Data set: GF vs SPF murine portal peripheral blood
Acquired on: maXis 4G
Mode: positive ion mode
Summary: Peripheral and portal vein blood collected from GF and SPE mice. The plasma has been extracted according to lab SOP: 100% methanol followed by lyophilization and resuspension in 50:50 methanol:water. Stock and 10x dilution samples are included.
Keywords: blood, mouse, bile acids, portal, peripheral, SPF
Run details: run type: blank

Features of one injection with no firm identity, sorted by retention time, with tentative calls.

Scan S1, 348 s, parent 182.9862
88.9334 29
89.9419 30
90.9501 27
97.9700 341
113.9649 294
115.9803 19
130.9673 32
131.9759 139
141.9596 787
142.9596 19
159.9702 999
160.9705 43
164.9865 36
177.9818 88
Reads as inorganic or metal-containing ion. Estimated probability 0.80.

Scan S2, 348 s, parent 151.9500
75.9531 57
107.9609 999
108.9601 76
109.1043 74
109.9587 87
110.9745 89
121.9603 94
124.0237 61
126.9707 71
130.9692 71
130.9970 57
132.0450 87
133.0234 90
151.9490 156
Reads as inorganic or metal-containing ion. Estimated probability 0.65.

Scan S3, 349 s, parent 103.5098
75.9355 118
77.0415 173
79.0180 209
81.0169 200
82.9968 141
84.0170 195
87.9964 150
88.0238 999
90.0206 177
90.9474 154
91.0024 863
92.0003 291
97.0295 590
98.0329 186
Unknown.

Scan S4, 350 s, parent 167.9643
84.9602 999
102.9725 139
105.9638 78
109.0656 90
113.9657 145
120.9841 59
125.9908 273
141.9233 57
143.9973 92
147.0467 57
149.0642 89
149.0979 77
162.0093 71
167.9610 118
Unassigned.

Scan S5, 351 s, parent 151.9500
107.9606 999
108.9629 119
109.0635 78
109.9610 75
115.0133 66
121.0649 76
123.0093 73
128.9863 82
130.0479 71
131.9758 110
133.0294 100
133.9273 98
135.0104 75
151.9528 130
Reads as inorganic or metal-containing ion. Estimated probability 0.65.

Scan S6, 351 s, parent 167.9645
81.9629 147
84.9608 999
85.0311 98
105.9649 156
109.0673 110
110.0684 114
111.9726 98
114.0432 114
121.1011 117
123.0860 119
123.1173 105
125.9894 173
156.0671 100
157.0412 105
Unassigned.

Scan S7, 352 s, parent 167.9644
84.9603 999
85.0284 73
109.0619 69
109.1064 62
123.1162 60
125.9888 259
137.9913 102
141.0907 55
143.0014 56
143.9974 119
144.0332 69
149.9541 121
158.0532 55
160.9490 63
Neutral losses: H2O to 149.9541.

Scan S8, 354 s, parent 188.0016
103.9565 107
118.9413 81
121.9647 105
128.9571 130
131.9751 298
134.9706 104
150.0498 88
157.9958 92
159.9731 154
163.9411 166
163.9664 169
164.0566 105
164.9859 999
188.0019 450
Reads as inorganic or metal-containing ion. Estimated probability 0.65.

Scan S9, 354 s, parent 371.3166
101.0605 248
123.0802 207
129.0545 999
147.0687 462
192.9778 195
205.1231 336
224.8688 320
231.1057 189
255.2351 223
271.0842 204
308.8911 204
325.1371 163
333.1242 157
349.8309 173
Tentative composition C22H43O4+. Much of the strong signal is not assigned to this ion.

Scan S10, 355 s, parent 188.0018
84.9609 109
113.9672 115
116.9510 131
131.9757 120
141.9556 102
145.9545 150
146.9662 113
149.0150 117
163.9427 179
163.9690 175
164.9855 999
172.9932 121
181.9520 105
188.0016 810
Reads as inorganic or metal-containing ion. Estimated probability 0.65.

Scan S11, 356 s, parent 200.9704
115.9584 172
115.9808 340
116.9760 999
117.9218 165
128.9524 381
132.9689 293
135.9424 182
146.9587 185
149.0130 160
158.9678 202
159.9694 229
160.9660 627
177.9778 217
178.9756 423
Reads as inorganic or metal-containing ion. Estimated probability 0.65.

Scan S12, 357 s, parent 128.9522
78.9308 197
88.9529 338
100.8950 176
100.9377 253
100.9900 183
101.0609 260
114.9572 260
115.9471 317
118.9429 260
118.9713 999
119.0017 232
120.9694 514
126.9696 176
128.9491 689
Reads as inorganic or metal-containing ion. Estimated probability 0.65.

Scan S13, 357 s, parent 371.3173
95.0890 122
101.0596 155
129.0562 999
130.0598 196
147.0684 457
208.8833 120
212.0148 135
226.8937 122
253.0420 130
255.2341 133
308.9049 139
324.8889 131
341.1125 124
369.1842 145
Composition C22H43O4+; not identified further. A better scan would help confirm this. Much of the strong signal is not assigned to this ion.

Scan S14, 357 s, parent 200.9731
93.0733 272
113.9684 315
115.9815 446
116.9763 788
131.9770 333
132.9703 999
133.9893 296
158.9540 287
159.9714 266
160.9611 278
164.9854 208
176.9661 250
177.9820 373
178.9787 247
Reads as inorganic or metal-containing ion. Estimated probability 0.65.

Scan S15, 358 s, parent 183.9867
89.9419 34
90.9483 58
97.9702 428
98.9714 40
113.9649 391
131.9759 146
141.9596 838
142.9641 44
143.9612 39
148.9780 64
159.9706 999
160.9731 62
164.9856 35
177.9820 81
Reads as inorganic or metal-containing ion. Estimated probability 0.80.

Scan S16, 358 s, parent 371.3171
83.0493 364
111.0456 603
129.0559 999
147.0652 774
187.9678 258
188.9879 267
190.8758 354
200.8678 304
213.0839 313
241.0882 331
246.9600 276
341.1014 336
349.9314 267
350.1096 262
Composition C22H43O4+; not identified further. A better scan would help confirm this. Much of the strong signal is not assigned to this ion.

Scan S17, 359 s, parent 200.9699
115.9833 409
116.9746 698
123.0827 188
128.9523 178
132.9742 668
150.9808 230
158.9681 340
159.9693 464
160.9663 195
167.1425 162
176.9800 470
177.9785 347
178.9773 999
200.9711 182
Reads as inorganic or metal-containing ion. Estimated probability 0.65.

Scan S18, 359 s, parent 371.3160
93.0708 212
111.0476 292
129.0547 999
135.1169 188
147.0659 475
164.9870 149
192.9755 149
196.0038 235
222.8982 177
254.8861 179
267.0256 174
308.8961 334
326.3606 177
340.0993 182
Tentative composition C22H43O4+. Much of the strong signal is not assigned to this ion.

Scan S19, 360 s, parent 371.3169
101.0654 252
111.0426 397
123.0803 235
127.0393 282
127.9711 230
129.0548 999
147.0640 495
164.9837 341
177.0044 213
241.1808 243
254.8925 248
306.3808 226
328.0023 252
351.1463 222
Composition C22H43O4+; not identified further. A better scan would help confirm this. Much of the strong signal is not assigned to this ion.

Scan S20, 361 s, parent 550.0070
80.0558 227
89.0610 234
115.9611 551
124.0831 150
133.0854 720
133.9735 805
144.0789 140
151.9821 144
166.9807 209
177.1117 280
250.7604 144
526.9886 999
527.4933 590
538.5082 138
Unknown.

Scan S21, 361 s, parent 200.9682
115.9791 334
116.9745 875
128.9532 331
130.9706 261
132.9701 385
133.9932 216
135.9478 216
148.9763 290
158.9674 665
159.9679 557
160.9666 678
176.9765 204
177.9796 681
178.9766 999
Reads as inorganic or metal-containing ion. Estimated probability 0.65.

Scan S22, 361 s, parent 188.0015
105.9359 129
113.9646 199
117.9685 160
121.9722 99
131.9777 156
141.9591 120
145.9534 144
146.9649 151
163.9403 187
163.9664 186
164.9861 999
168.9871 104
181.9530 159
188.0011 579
Reads as inorganic or metal-containing ion. Estimated probability 0.65.

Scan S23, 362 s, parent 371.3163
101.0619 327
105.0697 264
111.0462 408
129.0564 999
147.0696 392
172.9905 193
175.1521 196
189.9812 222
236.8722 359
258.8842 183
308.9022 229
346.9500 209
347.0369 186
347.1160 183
Tentative composition C22H43O4+. Much of the strong signal is not assigned to this ion.

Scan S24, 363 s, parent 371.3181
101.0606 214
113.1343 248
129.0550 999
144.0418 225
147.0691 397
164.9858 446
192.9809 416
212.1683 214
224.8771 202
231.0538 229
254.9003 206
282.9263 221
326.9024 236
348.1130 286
Tentative composition C22H43O4+. A better scan would help confirm this. Much of the strong signal is not assigned to this ion.

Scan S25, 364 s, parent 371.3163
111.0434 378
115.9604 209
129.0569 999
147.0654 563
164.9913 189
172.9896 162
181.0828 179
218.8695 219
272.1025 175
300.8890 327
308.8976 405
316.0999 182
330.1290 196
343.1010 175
Tentative composition C22H43O4+. Much of the strong signal is not assigned to this ion.

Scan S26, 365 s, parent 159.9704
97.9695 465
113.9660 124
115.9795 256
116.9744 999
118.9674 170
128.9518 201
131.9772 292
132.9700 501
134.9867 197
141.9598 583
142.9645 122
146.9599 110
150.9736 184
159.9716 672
Reads as inorganic or metal-containing ion. Estimated probability 0.65.

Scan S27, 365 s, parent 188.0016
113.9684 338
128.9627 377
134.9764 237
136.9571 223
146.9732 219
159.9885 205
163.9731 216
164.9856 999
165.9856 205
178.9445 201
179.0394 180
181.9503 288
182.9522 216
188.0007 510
Reads as inorganic or metal-containing ion. Estimated probability 0.65.

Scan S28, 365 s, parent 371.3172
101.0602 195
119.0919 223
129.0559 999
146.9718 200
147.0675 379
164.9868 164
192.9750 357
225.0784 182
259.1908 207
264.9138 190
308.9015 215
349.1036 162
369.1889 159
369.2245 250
Tentative composition C22H43O4+. A better scan would help confirm this. Much of the strong signal is not assigned to this ion.

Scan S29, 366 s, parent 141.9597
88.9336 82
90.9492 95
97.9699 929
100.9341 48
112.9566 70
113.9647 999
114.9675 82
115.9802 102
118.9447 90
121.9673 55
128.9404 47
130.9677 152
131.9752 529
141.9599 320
Reads as inorganic or metal-containing ion. Estimated probability 0.80.
